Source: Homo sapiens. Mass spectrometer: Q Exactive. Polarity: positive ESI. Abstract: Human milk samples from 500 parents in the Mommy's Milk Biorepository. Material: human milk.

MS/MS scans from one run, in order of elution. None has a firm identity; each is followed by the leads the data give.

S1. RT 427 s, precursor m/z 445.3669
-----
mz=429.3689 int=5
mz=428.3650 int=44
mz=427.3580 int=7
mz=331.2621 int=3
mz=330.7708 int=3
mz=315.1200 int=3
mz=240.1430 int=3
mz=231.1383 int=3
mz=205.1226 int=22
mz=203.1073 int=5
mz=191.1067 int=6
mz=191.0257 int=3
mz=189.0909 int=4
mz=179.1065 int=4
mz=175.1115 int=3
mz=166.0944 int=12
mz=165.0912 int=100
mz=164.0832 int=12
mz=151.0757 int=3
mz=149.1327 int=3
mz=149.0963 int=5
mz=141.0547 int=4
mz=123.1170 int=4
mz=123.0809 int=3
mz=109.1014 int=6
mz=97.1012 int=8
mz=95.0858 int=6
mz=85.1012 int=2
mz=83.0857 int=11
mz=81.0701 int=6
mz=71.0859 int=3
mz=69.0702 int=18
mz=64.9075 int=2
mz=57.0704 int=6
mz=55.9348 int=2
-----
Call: C29H49O3+; most likely C29H48O3 as [M+H]+. No structure assigned. Likely class: Prenol lipids.
Peak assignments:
- 57.0704: C4H9+
- 69.0702: C5H9+
- 81.0701: C6H9+
- 83.0857: C6H11+
- 95.0858: C7H11+
- 97.1012: C7H13+
- 109.1014: C8H13+
- 149.0963: C10H13O+
- 164.0832: C10H12O2+•
- 165.0912: C10H13O2+
- 179.1065: C11H15O2+
- 189.0909: C12H13O2+
- 191.1067: C12H15O2+
- 203.1073: C13H15O2+
- 205.1226: C13H17O2+
- 427.3580: C29H47O2+
- 428.3650: C29H48O2+•
Ranked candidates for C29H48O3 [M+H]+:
- 0.17 Cc1c(C)c2c(c(C)c1O)CC(=O)C(C)(CCCC(C)CCCC(C)CCCC(C)C)O2
- 0.06 Cc1c(C)c2c(c(C)c1O)CCC(C)(CCCC(C)CCCC(C)CCCC1(C)CO1)O2 (in silico)
- 0.77 not listed

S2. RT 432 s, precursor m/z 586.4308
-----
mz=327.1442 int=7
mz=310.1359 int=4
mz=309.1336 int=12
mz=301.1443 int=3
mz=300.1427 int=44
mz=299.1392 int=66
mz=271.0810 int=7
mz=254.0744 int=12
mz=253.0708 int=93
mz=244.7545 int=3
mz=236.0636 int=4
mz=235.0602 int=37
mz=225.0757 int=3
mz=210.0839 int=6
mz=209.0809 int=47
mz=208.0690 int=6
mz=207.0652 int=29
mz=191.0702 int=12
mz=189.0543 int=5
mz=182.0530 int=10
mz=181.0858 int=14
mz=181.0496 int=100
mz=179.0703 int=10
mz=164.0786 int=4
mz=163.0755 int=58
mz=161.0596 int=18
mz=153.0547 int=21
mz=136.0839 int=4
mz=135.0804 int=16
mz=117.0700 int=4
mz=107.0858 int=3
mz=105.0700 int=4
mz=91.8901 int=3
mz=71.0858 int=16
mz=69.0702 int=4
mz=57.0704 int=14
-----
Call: C32H60NO8+; most likely C32H56O8 as [M+NH4]+. No structure assigned.
Peak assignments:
- 57.0704: C4H9+
- 71.0858: C5H11+
- 105.0700: C8H9+
- 135.0804: C9H11O+
- 153.0547: C8H9O3+
- 161.0596: C10H9O2+
- 163.0755: C10H11O2+
- 179.0703: C10H11O3+
- 181.0496: C9H9O4+
- 181.0858: C10H13O3+
- 189.0543: C11H9O3+
- 191.0702: C11H11O3+
- 207.0652: C11H11O4+
- 209.0809: C11H13O4+
- 235.0602: C12H11O5+
- 253.0708: C12H13O6+
- 271.0810: C12H15O7+
- 309.1336: C16H21O6+

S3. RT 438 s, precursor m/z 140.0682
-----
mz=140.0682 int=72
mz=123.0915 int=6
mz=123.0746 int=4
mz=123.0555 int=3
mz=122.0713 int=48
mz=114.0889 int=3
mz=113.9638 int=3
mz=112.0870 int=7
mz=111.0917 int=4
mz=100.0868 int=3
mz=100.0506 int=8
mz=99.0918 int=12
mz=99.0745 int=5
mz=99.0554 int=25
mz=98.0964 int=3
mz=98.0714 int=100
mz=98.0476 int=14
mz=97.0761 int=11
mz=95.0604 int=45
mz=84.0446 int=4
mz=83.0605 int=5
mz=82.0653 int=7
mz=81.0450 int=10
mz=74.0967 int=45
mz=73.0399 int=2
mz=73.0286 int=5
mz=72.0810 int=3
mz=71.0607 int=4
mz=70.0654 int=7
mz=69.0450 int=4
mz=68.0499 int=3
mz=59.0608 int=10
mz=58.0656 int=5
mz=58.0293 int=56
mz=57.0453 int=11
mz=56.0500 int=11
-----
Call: The ion is C5H11NNaO2+. Another ion of the same compound would help confirm this.

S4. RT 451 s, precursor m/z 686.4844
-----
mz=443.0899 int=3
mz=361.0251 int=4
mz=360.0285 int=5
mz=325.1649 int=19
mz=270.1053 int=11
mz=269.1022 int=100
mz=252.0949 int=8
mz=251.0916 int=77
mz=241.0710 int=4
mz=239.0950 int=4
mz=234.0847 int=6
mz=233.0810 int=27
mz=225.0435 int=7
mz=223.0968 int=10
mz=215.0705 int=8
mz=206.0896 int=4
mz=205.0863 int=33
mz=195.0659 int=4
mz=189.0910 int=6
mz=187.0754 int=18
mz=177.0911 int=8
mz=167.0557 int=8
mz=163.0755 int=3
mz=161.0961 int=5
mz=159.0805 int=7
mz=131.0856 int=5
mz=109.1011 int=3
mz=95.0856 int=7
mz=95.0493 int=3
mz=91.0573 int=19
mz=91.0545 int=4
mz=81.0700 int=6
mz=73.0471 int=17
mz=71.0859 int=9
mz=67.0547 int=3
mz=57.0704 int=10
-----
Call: C37H68NO10+; most likely C37H64O10 as [M+NH4]+. No structure assigned.
Peak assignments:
- 57.0704: C4H9+
- 71.0859: C5H11+
- 81.0700: C6H9+
- 91.0545: C7H7+
- 95.0856: C7H11+
- 131.0856: C10H11+
- 159.0805: C11H11O+
- 161.0961: C11H13O+
- 167.0557: C5H11O6+
- 177.0911: C11H13O2+
- 187.0754: C12H11O2+
- 189.0910: C12H13O2+
- 205.0863: C12H13O3+
- 215.0705: C13H11O3+
- 223.0968: C12H15O4+
- 233.0810: C13H13O4+
- 251.0916: C13H15O5+
- 269.1022: C13H17O6+
- 325.1649: C17H25O6+

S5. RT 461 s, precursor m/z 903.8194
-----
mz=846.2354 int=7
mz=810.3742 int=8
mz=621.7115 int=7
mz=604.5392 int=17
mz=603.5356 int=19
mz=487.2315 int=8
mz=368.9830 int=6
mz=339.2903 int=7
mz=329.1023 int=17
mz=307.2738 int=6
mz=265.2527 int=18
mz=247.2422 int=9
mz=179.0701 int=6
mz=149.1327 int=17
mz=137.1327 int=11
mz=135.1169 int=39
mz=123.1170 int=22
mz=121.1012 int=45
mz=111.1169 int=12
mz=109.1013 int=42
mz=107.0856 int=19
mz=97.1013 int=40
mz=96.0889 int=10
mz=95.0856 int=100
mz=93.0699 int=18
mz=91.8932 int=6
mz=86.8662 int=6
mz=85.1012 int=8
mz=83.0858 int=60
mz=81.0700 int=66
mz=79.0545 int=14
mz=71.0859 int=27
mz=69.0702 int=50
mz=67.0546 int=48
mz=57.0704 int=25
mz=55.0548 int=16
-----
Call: Ion formula probably C57H108NO6+.

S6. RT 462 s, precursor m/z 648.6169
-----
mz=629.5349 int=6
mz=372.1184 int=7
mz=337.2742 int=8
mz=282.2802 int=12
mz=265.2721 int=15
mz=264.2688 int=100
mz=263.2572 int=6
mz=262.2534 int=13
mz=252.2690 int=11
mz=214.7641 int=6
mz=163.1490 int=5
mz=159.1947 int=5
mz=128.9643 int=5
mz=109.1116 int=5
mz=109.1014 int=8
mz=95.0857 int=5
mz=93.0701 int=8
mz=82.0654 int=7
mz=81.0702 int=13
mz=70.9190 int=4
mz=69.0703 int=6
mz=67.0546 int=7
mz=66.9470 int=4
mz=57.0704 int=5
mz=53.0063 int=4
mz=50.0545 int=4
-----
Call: Fragments with one fitting formula: 109.1014 C8H13+, 93.0701 C7H9+, 82.0654 C5H8N+, 81.0702 C6H9+, 69.0703 C5H9+, 67.0546 C5H7+. No formula scored well. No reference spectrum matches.

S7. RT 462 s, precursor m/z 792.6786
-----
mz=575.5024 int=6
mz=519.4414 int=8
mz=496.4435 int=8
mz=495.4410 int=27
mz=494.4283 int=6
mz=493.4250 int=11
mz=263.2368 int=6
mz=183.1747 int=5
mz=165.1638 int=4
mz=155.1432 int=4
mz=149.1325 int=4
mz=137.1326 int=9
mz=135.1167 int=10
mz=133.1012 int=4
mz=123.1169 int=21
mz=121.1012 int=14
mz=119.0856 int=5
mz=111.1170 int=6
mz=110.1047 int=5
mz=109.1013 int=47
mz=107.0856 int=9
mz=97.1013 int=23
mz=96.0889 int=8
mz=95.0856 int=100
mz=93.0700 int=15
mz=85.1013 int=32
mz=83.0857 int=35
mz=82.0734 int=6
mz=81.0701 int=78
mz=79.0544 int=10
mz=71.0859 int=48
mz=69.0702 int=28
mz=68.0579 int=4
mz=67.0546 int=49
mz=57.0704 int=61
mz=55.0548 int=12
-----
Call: Fragments with one fitting formula: 137.1326 C10H17+, 135.1167 C10H15+, 123.1169 C9H15+, 121.1012 C9H13+, 111.1170 C8H15+, 109.1013 C8H13+, 107.0856 C8H11+, 97.1013 C7H13+, 95.0856 C7H11+, 93.0700 C7H9+, 85.1013 C6H13+, 83.0857 C6H11+, 81.0701 C6H9+, 79.0544 C6H7+, 71.0859 C5H11+, 69.0702 C5H9+, 67.0546 C5H7+, 57.0704 C4H9+, 55.0548 C4H7+. No formula scored well. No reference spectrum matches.

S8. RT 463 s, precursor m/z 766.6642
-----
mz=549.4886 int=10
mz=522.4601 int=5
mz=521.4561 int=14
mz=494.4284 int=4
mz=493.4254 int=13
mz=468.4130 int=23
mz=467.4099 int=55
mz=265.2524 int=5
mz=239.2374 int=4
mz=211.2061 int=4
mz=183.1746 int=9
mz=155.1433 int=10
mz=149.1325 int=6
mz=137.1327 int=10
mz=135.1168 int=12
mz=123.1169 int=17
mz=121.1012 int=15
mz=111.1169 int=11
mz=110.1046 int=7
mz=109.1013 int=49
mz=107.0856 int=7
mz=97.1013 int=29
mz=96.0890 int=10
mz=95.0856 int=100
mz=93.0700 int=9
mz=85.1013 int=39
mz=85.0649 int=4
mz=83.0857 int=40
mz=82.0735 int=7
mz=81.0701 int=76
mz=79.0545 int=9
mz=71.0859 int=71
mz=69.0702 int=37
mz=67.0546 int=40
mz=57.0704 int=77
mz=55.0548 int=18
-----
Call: Fragments with one fitting formula: 155.1433 C10H19O+, 149.1325 C11H17+, 137.1327 C10H17+, 135.1168 C10H15+, 123.1169 C9H15+, 121.1012 C9H13+, 111.1169 C8H15+, 109.1013 C8H13+, 107.0856 C8H11+, 97.1013 C7H13+, 95.0856 C7H11+, 93.0700 C7H9+, 85.1013 C6H13+, 83.0857 C6H11+, 81.0701 C6H9+, 79.0545 C6H7+, 71.0859 C5H11+, 69.0702 C5H9+, 67.0546 C5H7+, 57.0704 C4H9+. No formula scored well. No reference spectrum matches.

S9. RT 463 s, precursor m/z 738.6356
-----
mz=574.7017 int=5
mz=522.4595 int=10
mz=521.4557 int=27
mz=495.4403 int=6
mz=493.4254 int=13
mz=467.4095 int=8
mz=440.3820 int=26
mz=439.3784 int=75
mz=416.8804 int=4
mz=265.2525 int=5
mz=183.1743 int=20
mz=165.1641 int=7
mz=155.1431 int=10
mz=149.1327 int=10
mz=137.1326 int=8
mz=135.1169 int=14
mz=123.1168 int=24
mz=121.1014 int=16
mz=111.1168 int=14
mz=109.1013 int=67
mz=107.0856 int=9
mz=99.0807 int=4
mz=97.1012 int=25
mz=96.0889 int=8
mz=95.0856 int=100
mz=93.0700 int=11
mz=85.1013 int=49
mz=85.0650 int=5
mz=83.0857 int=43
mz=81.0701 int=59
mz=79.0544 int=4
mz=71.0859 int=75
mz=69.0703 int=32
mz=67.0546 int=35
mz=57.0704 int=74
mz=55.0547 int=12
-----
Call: Fragments with one fitting formula: 165.1641 C12H21+, 155.1431 C10H19O+, 149.1327 C11H17+, 137.1326 C10H17+, 135.1169 C10H15+, 123.1168 C9H15+, 121.1014 C9H13+, 111.1168 C8H15+, 109.1013 C8H13+, 107.0856 C8H11+, 97.1012 C7H13+, 95.0856 C7H11+, 93.0700 C7H9+, 85.1013 C6H13+, 83.0857 C6H11+, 81.0701 C6H9+, 71.0859 C5H11+, 69.0703 C5H9+, 67.0546 C5H7+, 57.0704 C4H9+, 55.0547 C4H7+. Ranked ion formulas (unconfirmed): C43H84N3O6+ (score 0.24, explains 96%). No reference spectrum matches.

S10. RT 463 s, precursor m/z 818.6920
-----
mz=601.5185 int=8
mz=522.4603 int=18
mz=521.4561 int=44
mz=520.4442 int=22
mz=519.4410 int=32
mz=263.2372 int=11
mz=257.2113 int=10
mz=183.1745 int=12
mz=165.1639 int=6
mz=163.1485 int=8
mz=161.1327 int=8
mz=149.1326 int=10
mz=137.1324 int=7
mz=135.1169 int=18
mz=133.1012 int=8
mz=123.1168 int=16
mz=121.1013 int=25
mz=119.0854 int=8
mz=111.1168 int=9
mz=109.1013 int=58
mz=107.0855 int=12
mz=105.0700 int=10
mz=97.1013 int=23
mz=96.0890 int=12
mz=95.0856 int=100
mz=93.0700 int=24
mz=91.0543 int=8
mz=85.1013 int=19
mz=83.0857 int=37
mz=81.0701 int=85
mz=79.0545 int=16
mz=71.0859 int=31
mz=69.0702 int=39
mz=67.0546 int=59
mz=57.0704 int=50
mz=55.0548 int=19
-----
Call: Fragments with one fitting formula: 165.1639 C12H21+, 163.1485 C12H19+, 161.1327 C12H17+, 149.1326 C11H17+, 137.1324 C10H17+, 135.1169 C10H15+, 133.1012 C10H13+, 123.1168 C9H15+, 121.1013 C9H13+, 119.0854 C9H11+, 111.1168 C8H15+, 109.1013 C8H13+, 107.0855 C8H11+, 105.0700 C8H9+, 97.1013 C7H13+, 95.0856 C7H11+, 93.0700 C7H9+, 91.0543 C7H7+, 85.1013 C6H13+, 83.0857 C6H11+, 81.0701 C6H9+, 79.0545 C6H7+, 71.0859 C5H11+, 69.0702 C5H9+, 67.0546 C5H7+, 57.0704 C4H9+. No formula scored well. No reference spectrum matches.

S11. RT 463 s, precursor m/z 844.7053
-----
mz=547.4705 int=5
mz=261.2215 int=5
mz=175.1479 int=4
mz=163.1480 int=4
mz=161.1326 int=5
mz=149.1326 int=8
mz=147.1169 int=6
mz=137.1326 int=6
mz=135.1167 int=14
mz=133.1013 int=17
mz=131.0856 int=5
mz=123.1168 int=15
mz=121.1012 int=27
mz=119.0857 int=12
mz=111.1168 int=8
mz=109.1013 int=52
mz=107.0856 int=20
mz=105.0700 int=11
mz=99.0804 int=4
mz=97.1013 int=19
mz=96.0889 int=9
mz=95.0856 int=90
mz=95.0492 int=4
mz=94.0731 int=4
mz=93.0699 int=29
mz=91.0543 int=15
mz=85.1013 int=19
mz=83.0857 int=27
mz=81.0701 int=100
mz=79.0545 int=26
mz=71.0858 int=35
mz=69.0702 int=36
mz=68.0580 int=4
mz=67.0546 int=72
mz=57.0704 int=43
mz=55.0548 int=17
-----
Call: Fragments with one fitting formula: 149.1326 C11H17+, 147.1169 C11H15+, 137.1326 C10H17+, 135.1167 C10H15+, 133.1013 C10H13+, 131.0856 C10H11+, 123.1168 C9H15+, 121.1012 C9H13+, 119.0857 C9H11+, 111.1168 C8H15+, 109.1013 C8H13+, 107.0856 C8H11+, 105.0700 C8H9+, 97.1013 C7H13+, 95.0856 C7H11+, 93.0699 C7H9+, 91.0543 C7H7+, 85.1013 C6H13+, 83.0857 C6H11+, 81.0701 C6H9+, 79.0545 C6H7+, 71.0858 C5H11+, 69.0702 C5H9+, 67.0546 C5H7+, 57.0704 C4H9+. No formula scored well. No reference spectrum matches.

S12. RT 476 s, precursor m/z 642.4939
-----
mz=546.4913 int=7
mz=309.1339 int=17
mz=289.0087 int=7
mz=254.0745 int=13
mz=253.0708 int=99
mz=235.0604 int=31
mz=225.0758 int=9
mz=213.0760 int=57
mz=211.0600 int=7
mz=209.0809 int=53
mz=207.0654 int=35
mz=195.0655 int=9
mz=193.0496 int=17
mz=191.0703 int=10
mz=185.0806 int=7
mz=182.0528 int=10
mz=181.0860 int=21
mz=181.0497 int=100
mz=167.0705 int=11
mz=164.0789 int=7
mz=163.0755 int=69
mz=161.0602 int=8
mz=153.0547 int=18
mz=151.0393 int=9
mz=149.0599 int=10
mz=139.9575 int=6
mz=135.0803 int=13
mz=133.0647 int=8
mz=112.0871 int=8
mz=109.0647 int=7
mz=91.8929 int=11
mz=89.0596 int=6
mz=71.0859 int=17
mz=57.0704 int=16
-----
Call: C36H68NO8+; most likely C36H64O8 as [M+NH4]+. No structure assigned. This scan alone may not settle the call.
Peak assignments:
- 57.0704: C4H9+
- 71.0859: C5H11+
- 109.0647: C7H9O+
- 133.0647: C9H9O+
- 135.0803: C9H11O+
- 149.0599: C9H9O2+
- 151.0393: C8H7O3+
- 153.0547: C8H9O3+
- 161.0602: C10H9O2+
- 163.0755: C10H11O2+
- 167.0705: C9H11O3+
- 181.0497: C9H9O4+
- 181.0860: C10H13O3+
- 185.0806: C9H13O4+
- 191.0703: C11H11O3+
- 193.0496: C10H9O4+
- 195.0655: C10H11O4+
- 207.0654: C11H11O4+
- 209.0809: C11H13O4+
- 211.0600: C10H11O5+
- 213.0760: C10H13O5+
- 225.0758: C11H13O5+
- 235.0604: C12H11O5+
- 253.0708: C12H13O6+
- 309.1339: C16H21O6+

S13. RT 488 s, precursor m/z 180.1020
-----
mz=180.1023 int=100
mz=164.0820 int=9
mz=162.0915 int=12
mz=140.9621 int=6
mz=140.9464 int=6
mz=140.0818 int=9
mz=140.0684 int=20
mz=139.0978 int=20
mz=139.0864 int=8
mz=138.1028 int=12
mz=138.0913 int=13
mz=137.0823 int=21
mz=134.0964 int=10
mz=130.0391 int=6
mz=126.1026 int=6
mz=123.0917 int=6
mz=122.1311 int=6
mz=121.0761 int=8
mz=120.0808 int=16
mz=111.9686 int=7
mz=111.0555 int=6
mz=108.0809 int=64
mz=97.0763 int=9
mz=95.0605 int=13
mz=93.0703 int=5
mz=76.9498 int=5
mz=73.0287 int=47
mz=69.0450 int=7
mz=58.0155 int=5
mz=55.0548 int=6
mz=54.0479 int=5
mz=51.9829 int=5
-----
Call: C10H14NO2+; most likely C10H13NO2 as [M+H]+. No structure assigned.
Peak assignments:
- 55.0548: C4H7+
- 73.0287: C3H5O2+
- 93.0703: C7H9+
- 108.0809: C7H10N+
- 120.0808: C8H10N+
- 134.0964: C9H12N+
- 138.0913: C8H12NO+
- 162.0915: C10H12NO+
- 180.1023: precursor

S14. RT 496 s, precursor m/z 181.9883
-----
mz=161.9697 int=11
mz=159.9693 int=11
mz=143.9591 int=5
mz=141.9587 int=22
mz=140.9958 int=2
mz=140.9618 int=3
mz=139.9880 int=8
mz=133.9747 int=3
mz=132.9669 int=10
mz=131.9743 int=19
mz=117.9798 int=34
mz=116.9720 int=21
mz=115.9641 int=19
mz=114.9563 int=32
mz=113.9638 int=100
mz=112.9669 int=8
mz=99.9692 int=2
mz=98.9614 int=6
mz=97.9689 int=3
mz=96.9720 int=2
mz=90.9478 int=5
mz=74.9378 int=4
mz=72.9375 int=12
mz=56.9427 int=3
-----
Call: Likely inorganic or metal-containing ion.

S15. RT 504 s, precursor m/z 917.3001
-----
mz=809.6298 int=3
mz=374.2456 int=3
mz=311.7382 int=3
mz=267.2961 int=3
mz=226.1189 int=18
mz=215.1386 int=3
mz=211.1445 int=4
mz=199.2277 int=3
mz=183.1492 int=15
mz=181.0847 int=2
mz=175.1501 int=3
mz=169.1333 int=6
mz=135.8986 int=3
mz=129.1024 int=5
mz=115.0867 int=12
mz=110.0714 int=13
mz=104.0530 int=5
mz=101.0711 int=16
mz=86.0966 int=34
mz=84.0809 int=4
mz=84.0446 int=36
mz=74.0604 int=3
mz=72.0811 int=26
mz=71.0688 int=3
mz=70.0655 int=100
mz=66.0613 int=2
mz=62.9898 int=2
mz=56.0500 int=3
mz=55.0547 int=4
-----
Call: Fragments with one fitting formula: 169.1333 C9H17N2O+, 115.0867 C5H11N2O+, 110.0714 C5H8N3+, 101.0711 C4H9N2O+, 86.0966 C5H12N+, 84.0446 C4H6NO+, 72.0811 C4H10N+, 70.0655 C4H8N+. No formula scored well. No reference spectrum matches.

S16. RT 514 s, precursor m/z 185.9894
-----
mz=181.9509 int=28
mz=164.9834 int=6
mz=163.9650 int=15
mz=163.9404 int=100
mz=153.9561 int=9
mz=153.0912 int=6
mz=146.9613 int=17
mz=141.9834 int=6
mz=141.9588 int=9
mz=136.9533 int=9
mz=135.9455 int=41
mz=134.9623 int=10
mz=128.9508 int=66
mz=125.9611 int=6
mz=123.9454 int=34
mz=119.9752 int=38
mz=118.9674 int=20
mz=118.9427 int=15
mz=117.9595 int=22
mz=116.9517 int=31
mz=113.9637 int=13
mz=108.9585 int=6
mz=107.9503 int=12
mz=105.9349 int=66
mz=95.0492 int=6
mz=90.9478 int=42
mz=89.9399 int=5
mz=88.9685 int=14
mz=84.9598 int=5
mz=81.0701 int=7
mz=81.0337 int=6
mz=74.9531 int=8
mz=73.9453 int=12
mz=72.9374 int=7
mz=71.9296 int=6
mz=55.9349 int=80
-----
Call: Likely inorganic or metal-containing ion.

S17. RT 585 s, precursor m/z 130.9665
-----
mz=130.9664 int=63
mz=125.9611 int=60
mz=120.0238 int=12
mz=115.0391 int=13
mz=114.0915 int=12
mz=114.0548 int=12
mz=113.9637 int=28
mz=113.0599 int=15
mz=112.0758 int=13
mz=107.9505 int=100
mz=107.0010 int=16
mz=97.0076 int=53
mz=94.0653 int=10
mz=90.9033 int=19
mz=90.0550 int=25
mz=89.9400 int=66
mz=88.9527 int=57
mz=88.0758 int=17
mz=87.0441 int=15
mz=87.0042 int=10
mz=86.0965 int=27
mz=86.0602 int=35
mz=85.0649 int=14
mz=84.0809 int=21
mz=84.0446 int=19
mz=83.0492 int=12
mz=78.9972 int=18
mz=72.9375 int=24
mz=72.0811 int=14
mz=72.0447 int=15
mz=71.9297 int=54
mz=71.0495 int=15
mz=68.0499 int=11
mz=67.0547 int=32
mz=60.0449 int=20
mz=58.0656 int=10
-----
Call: Likely iron adduct ion: FeC2H5NO2+.
